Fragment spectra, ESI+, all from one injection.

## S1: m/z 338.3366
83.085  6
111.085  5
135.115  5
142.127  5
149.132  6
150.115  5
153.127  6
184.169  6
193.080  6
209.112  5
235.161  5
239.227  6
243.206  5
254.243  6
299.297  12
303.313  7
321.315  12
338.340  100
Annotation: Composition C22H44NO+; not identified further. A better scan would help confirm this. Elutes at 8.3 min.

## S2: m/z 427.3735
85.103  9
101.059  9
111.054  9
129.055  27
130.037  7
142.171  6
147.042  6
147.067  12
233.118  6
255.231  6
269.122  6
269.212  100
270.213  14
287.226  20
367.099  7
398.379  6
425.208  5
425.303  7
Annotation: Best ion formula, uncertain: C26H51O4+. A better scan would help confirm this. Elutes at 8.8 min.
Fragment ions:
269.212 = C16H29O3+
255.231 = C16H31O2+
147.067 = C6H11O4+
129.055 = C6H9O3+
101.059 = C5H9O2+

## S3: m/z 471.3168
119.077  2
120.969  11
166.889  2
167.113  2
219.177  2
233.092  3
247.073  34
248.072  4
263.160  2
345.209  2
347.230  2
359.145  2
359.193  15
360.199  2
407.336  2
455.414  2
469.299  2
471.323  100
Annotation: Ion C24H49NaO5P+, likely [M+Na]+ of C24H49O5P; structure open. Elutes at 7.7 min.

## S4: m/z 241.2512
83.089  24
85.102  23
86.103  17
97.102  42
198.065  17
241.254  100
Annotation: Ion C16H33O+, likely [M+H]+ of C16H32O; structure open. Elutes at 7.8 min.
Fragment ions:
241.254 = precursor
97.102 = C7H13+
85.102 = C6H13+

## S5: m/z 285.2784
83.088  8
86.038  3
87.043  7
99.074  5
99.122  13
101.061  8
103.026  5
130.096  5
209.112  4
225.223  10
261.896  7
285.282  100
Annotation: Composition C18H37O2+; not identified further. A better scan would help confirm this. Elutes at 8.0 min.

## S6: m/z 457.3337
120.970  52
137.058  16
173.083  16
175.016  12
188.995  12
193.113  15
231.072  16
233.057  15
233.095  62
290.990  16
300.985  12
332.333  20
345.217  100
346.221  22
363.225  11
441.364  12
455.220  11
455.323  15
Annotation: Best ion formula, uncertain: C24H51NaO4P+. A better scan would help confirm this. Elutes at 8.7 min.

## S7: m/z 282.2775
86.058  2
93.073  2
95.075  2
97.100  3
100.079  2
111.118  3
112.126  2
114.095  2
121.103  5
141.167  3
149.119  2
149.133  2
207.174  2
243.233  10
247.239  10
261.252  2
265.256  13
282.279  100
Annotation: Best ion formula, uncertain: C18H36NO+. Elutes at 7.2 min.

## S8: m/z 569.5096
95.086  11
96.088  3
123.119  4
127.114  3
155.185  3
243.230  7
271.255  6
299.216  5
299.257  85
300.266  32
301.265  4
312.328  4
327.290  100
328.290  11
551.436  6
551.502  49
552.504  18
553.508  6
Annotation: Best ion formula, uncertain: C35H69O5+. Elutes at 9.0 min.
Fragment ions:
551.502 = C35H67O4+ loss of H2O
327.290 = C20H39O3+
299.257 = C18H35O3+
95.086 = C7H11+

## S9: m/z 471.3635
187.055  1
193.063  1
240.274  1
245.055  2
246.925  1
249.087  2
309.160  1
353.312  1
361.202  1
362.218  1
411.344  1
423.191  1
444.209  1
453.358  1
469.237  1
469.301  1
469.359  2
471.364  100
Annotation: Losses from the precursor: H2O to 453.358, C2H4O2 to 411.344. No formula scored well. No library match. Elutes at 7.6 min.

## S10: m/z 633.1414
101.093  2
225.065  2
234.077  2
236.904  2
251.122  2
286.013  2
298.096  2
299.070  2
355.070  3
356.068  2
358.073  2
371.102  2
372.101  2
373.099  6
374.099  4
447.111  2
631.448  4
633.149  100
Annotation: Best ion formula, uncertain: C27H30NaO16+. A better scan would help confirm this. Elutes at 8.0 min.

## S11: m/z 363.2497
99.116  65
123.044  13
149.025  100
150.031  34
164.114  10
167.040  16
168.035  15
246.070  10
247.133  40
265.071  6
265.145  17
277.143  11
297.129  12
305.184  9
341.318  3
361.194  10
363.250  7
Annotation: [M+H]+ of C22H34O4; a weak lead is Diheptyl phthalate, CCCCCCCOC(=O)c1ccccc1C(=O)OCCCCCCC or something close to it. Likely class: Benzene and substituted derivatives. Elutes at 7.8 min.
Chance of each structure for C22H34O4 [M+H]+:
Diisoheptyl phthalate, CC(C)CCCCOC(=O)c1ccccc1C(=O)OCCCCC(C)C: 0.24
Diheptyl phthalate, CCCCCCCOC(=O)c1ccccc1C(=O)OCCCCCCC: 0.13
bis(4-methylhexyl) benzene-1,2-dicarboxylate, CCC(C)CCCOC(=O)c1ccccc1C(=O)OCCCC(C)CC: 0.08
bis(4,4-dimethylpentyl) benzene-1,2-dicarboxylate, CC(C)(C)CCCOC(=O)c1ccccc1C(=O)OCCCC(C)(C)C: 0.06
bis(2,4-dimethylpentan-3-yl) benzene-1,2-dicarboxylate, CC(C)C(OC(=O)c1ccccc1C(=O)OC(C(C)C)C(C)C)C(C)C: 0.04
something else: 0.45
Fragment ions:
363.250 = precursor
277.143 = C16H21O4+ loss of C6H14
265.145 = C15H21O4+ loss of C7H14
247.133 = C15H19O3+
149.025 = C8H5O3+
123.044 = C7H7O2+
99.116 = C7H15+

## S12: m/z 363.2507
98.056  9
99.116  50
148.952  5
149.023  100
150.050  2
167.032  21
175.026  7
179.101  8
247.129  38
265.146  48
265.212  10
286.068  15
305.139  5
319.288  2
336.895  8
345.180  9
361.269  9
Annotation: Ion C22H35O4+, likely [M+H]+ of C22H34O4; structure open. Likely class: Benzene and substituted derivatives. A better scan would help confirm this. Elutes at 7.8 min.
Chance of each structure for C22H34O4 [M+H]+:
Diheptyl phthalate, CCCCCCCOC(=O)c1ccccc1C(=O)OCCCCCCC: 0.14
Diisoheptyl phthalate, CC(C)CCCCOC(=O)c1ccccc1C(=O)OCCCCC(C)C: 0.06
something else: 0.80
Fragment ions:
265.146 = C15H21O4+ loss of C7H14
149.023 = C8H5O3+
99.116 = C7H15+

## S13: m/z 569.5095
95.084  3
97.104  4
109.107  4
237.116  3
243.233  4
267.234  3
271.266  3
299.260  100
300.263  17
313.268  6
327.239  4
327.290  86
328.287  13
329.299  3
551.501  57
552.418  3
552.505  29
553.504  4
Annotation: Best ion formula, uncertain: C35H69O5+. Elutes at 9.0 min.
Fragment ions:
551.501 = C35H67O4+ loss of H2O
327.290 = C20H39O3+
299.260 = C18H35O3+
243.233 = C15H31O2+

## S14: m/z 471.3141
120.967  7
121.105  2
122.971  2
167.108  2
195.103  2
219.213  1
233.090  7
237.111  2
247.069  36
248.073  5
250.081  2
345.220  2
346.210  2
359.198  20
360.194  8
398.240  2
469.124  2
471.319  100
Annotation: Ion C24H49NaO5P+, likely [M+Na]+ of C24H49O5P; structure open. Elutes at 7.7 min.

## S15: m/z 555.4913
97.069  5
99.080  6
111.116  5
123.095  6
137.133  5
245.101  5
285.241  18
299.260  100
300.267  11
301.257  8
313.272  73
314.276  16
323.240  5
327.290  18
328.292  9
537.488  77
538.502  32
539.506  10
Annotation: Best ion formula, uncertain: C34H67O5+. Elutes at 8.8 min.
Fragment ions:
537.488 = C34H65O4+ loss of H2O
327.290 = C20H39O3+
313.272 = C19H37O3+
299.260 = C18H35O3+
285.241 = C17H33O3+
137.133 = C10H17+
111.116 = C8H15+
99.080 = C6H11O+

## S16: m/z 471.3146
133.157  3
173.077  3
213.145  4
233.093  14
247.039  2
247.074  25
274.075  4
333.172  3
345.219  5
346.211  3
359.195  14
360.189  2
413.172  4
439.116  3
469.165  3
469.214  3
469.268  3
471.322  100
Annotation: Best ion formula, uncertain: C24H49NaO5P+. Elutes at 8.1 min.

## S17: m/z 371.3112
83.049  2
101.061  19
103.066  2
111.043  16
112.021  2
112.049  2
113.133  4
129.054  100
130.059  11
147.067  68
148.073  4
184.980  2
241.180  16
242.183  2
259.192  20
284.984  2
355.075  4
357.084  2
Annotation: [M+H]+ of C22H42O4, probably Di(2-ethylhexyl) adipate, CCCCC(CC)COC(=O)CCCCC(=O)OCC(CC)CCCC. Likely class: Fatty Acyls. Elutes at 8.2 min.
Chance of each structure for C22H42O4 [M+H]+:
Di(2-ethylhexyl) adipate, CCCCC(CC)COC(=O)CCCCC(=O)OCC(CC)CCCC: 0.71
bis(2,2,4-trimethylpentyl) hexanedioate, CC(C)CC(C)(C)COC(=O)CCCCC(=O)OCC(C)(C)CC(C)C: 0.05
Dioctyl adipate, CCCCCCCCOC(=O)CCCCC(=O)OCCCCCCCC: 0.04
something else: 0.20
Fragment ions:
259.192 = C14H27O4+ (piece *OC(=O)CCCCC(=O)OCC(CC)CCCC)
241.180 = C14H25O3+ (piece *C(=O)CCCCC(=O)OCC(CC)CCCC)
147.067 = C6H11O4+
129.054 = C6H9O3+
113.133 = C8H17+ (piece *CC(CC)CCCC)
111.043 = C6H7O2+
101.061 = C5H9O2+

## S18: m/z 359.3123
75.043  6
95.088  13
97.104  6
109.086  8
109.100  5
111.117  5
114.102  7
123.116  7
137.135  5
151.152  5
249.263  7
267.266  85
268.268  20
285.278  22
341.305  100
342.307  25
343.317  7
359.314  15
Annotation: A weak lead: MG 18:0, C21H42O4, [M+H]+. A better scan would help confirm this. Elutes at 7.7 min.
Fragment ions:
359.314 = precursor
341.305 = C21H41O3+ loss of H2O
285.278 = C18H37O2+ loss of C3H6O2
267.266 = C18H35O+ loss of C3H8O3
123.116 = C9H15+
111.117 = C8H15+
109.100 = C8H13+
75.043 = C3H7O2+

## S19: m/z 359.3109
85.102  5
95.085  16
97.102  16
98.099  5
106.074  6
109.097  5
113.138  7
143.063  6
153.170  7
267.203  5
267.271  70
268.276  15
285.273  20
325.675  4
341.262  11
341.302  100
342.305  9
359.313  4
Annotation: A weak lead: MG 18:0, C21H42O4, [M+H]+. A better scan would help confirm this. Elutes at 7.7 min.
Fragment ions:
359.313 = precursor
341.302 = C21H41O3+ loss of H2O
267.271 = C18H35O+ loss of C3H8O3
97.102 = C7H13+
95.085 = C7H11+
85.102 = C6H13+

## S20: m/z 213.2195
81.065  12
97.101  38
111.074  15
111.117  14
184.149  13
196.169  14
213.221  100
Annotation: Probably FOH 14:1, C14H28O, as [M+H]+. Elutes at 7.3 min.

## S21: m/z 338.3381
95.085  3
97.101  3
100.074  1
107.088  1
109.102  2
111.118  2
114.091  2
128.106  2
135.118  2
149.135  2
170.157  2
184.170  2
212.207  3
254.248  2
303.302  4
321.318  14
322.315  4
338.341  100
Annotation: Ion C22H44NO+, likely [M+H]+ of C22H43NO; structure open. Elutes at 8.3 min.
Fragment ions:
338.341 = precursor
321.318 = C22H41O+ loss of NH3
254.248 = C16H32NO+ loss of C6H12
184.170 = C11H22NO+
135.118 = C10H15+
114.091 = C6H12NO+
111.118 = C8H15+
109.102 = C8H13+
100.074 = C5H10NO+
97.101 = C7H13+
95.085 = C7H11+

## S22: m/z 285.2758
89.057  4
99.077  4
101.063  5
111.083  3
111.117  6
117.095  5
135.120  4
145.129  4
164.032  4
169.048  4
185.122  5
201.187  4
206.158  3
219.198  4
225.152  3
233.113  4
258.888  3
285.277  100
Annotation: Best ion formula, uncertain: C18H37O2+. A better scan would help confirm this. Elutes at 8.1 min.

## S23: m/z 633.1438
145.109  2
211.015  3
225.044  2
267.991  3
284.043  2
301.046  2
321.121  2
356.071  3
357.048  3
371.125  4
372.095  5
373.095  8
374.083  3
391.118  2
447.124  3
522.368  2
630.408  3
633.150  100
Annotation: Best ion formula, uncertain: C27H30NaO16+. A better scan would help confirm this. Elutes at 8.0 min.
Fragment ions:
633.150 = precursor
447.124 = C20H24NaO10+
357.048 = C14H13O11+
321.121 = C13H21O9+
301.046 = C17H10NaO4+

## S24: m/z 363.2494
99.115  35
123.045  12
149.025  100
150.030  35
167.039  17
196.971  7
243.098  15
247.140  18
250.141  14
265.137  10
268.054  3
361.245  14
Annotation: Composition C22H35O4+; not identified further. A better scan would help confirm this. Elutes at 7.8 min.

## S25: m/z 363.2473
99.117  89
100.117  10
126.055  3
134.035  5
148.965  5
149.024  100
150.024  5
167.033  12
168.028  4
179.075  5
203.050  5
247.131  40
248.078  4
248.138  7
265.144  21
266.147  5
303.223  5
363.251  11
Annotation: Best ion formula, uncertain: C22H35O4+. A better scan would help confirm this. Elutes at 7.8 min.
Chance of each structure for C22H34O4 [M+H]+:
Diheptyl phthalate, CCCCCCCOC(=O)c1ccccc1C(=O)OCCCCCCC: 0.11
Diisoheptyl phthalate, CC(C)CCCCOC(=O)c1ccccc1C(=O)OCCCCC(C)C: 0.05
something else: 0.84
Fragment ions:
363.251 = precursor
265.144 = C15H21O4+ loss of C7H14
167.033 = C8H7O4+
149.024 = C8H5O3+
99.117 = C7H15+

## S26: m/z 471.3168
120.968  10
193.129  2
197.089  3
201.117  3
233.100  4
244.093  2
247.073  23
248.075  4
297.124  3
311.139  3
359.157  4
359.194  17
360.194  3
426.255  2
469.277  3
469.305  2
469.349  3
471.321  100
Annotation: Ion C24H49NaO5P+, likely [M+Na]+ of C24H49O5P; structure open. Elutes at 7.7 min.

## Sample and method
Species: Staphylococcus aureus
Acquired on: maXis
Preparation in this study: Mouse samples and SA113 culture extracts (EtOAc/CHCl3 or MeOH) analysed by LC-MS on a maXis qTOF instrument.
Strain: SA113
Extract: ethyl acetate/chloroform
Project: Staphylococcus aureus SA113 - Mice atopic dermatitis experiments
Tags: atopic dermatitis, Staphylococcus aureus
Accession: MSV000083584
